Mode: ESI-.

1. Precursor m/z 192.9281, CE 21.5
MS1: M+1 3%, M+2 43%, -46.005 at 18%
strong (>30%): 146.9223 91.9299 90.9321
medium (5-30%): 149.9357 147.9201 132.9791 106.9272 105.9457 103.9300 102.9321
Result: Reads as inorganic or metal-containing ion. (p = 0.80). Eluted at 9.9 min.

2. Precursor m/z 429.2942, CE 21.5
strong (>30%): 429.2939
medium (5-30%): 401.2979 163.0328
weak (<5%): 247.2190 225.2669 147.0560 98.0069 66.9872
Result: Mass differences fit CO to 401.2979. Eluted at 9.8 min.

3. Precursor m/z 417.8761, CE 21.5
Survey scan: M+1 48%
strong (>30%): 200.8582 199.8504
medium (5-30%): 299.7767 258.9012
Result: Reads as inorganic or metal-containing ion. (p = 0.80). Eluted at 10.0 min.

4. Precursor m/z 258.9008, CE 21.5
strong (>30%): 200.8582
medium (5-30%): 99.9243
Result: Reads as inorganic or metal-containing ion. This scan alone may not settle the call. (p = 0.78). Eluted at 9.9 min.

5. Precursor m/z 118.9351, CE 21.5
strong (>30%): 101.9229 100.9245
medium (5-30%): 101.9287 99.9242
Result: Reads as inorganic or metal-containing ion. (p = 0.80) The spectrum may be mixed. Eluted at 9.9 min.

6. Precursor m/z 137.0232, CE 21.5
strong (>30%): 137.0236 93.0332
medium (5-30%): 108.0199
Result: Reads as inorganic or metal-containing ion. This scan alone may not settle the call. (p = 0.78) The spectrum may be mixed. Eluted at 9.9 min.

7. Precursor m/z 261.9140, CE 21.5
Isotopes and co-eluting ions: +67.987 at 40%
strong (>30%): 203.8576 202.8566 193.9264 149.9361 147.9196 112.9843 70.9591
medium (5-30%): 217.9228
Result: Reads as inorganic or metal-containing ion. (p = 0.80). Eluted at 9.9 min.

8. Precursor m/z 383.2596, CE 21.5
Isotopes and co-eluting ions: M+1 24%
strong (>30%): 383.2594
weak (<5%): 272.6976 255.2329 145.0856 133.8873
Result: Best ion formula, uncertain: C25H35O3-. This scan alone may not settle the call. Eluted at 9.8 min.

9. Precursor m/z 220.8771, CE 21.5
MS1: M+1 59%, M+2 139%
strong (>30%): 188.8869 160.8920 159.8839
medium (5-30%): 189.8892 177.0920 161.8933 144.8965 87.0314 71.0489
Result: Reads as inorganic or metal-containing ion. (p = 0.80). Eluted at 9.9 min.

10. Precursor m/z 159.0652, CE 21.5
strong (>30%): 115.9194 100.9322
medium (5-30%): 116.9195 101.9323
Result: Reads as inorganic or metal-containing ion. (p = 0.80) The spectrum may be mixed. Eluted at 9.9 min.

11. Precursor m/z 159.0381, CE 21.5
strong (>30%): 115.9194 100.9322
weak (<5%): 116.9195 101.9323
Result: Reads as inorganic or metal-containing ion. (p = 0.80) The spectrum may be mixed. Eluted at 9.9 min.

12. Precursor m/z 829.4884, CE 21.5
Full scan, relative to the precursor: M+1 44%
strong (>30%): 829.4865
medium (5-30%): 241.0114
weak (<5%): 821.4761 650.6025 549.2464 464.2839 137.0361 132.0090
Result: A weak lead: PI 34:4, C43H75O13P, [M-H]-. Eluted at 10.0 min.

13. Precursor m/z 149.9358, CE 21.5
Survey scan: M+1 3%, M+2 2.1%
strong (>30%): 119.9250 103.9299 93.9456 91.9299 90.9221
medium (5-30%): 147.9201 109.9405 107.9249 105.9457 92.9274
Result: Reads as inorganic or metal-containing ion. (p = 0.80). Eluted at 10.0 min.

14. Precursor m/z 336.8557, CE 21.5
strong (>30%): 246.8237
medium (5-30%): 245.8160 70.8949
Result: Reads as inorganic or metal-containing ion. (p = 0.80). Eluted at 9.9 min.

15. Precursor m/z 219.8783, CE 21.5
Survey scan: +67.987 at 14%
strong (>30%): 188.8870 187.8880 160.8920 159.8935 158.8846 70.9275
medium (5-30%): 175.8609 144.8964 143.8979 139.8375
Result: Reads as inorganic or metal-containing ion. (p = 0.80). Eluted at 9.9 min.

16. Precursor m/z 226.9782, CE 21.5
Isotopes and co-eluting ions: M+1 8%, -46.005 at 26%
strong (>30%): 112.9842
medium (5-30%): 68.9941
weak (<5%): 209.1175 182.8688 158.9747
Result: Reads as inorganic or metal-containing ion. This scan alone may not settle the call. (p = 0.78). Eluted at 9.9 min.

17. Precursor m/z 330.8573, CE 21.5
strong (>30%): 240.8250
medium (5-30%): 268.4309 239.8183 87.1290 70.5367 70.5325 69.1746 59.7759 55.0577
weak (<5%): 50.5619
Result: Reads as inorganic or metal-containing ion. This scan alone may not settle the call. (p = 0.78). Eluted at 9.8 min.

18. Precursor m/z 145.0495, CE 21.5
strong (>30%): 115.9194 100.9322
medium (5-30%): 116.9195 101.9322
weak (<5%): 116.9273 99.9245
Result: Reads as inorganic or metal-containing ion. (p = 0.80) The spectrum may be mixed. Eluted at 9.9 min.

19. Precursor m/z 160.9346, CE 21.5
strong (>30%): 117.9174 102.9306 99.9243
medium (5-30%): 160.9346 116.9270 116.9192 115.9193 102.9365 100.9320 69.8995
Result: Reads as inorganic or metal-containing ion. (p = 0.80) The spectrum may be mixed. Eluted at 9.9 min.

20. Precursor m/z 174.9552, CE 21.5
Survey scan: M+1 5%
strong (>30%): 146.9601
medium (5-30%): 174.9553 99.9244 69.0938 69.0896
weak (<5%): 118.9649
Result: Reads as inorganic or metal-containing ion. This scan alone may not settle the call. (p = 0.78). Eluted at 9.9 min.

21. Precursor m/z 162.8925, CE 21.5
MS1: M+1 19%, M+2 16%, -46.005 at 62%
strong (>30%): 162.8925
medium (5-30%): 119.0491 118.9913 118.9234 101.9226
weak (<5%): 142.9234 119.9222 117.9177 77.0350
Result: Reads as inorganic or metal-containing ion. This scan alone may not settle the call. (p = 0.78). Eluted at 9.9 min.

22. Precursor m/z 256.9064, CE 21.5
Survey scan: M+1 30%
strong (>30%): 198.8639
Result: Reads as inorganic or metal-containing ion. This scan alone may not settle the call. (p = 0.78). Eluted at 10.0 min.

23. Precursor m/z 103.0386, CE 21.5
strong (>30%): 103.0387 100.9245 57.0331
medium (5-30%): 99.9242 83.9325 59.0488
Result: Mass differences fit CH2O2 to 57.0331. The spectrum may be mixed. Eluted at 9.9 min.

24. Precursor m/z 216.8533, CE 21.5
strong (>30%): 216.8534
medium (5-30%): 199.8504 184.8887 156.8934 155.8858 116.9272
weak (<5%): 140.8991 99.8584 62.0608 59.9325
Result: Reads as inorganic or metal-containing ion. (p = 0.80). Eluted at 9.9 min.

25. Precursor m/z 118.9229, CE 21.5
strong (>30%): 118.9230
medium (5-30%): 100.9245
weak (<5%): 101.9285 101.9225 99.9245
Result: Reads as inorganic or metal-containing ion. (p = 0.80). Eluted at 9.9 min.

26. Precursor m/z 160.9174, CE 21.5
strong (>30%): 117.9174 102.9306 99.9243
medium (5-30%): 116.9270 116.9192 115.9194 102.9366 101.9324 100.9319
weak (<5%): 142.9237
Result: Reads as inorganic or metal-containing ion. (p = 0.80) The spectrum may be mixed. Eluted at 9.9 min.

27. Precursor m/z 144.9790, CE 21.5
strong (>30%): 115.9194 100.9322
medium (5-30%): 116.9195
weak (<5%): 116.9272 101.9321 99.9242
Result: Reads as inorganic or metal-containing ion. (p = 0.80) The spectrum may be mixed. Eluted at 9.9 min.

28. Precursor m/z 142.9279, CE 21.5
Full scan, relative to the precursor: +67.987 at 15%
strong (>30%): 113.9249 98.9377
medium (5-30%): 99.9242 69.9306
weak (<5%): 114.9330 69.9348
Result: Reads as inorganic or metal-containing ion. (p = 0.80). Eluted at 10.0 min.

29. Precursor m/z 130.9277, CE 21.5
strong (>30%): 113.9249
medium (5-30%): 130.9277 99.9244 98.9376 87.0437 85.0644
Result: Reads as inorganic or metal-containing ion. (p = 0.80). Eluted at 9.9 min.

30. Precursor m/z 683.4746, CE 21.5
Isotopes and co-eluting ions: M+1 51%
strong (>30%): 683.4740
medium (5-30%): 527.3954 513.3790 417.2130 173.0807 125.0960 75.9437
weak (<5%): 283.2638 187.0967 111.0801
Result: Best ion formula, uncertain: C38H67O10-. Eluted at 9.9 min.
Peaks: 187.0967: C9H15O4- | 283.2638: C18H35O2- | 417.2130: C20H33O9- | 513.3790: C29H53O7- (C9H14O3 lost) | 527.3954: C30H55O7- (C8H12O3 lost) | 683.4740: precursor

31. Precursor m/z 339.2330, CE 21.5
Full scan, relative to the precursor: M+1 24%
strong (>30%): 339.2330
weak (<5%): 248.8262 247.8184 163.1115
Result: Composition C23H31O2-; not identified further. Eluted at 9.9 min.

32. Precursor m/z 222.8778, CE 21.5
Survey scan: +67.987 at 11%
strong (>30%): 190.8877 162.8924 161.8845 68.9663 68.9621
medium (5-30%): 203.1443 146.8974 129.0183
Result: Reads as inorganic or metal-containing ion. (p = 0.80). Eluted at 10.0 min.

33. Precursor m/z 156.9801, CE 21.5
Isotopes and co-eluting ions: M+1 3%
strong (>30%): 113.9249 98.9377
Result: Reads as inorganic or metal-containing ion. (p = 0.80). Eluted at 9.8 min.

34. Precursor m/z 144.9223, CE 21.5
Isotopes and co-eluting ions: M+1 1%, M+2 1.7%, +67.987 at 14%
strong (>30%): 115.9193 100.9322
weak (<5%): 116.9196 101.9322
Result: Reads as inorganic or metal-containing ion. (p = 0.80). Eluted at 10.0 min.

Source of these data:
Species: Solanum lycopersicum
Acquired on: Thermo Q Exactive Plus Orbitrap
Preparation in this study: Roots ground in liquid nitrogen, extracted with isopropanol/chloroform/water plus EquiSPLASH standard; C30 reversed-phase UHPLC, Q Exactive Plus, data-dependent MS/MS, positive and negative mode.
Run details: material: roots; strain: Moneymaker; extract: isopropanol/chloroform/methanol lipid extraction; method: C30 reversed phase, negative mode; treatment: hypoxia (48 h waterlogging)
Data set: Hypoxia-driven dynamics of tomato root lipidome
